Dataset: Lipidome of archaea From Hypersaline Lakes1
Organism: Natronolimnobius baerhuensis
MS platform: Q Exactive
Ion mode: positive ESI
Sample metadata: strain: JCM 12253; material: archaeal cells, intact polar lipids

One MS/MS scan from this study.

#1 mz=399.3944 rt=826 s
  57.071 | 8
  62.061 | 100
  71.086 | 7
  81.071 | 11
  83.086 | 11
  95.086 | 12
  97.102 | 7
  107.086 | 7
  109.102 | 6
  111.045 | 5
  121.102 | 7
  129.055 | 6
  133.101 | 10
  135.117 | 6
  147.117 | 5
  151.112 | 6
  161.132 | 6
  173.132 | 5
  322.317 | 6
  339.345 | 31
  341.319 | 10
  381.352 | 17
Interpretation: A weak lead: NAE 22:1, C24H47NO2, [M+NH4]+.
Peak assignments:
- 57.071: C4H9+
- 62.061: C2H8NO+
- 71.086: C5H11+
- 81.071: C6H9+
- 83.086: C6H11+
- 95.086: C7H11+
- 97.102: C7H13+
- 107.086: C8H11+
- 109.102: C8H13+
- 111.045: C6H7O2+
- 121.102: C9H13+
- 133.101: C10H13+
- 135.117: C10H15+
- 147.117: C11H15+
- 151.112: C10H15O+
- 161.132: C12H17+
- 173.132: C13H17+
- 341.319: C20H41N2O2+ loss of C4H10
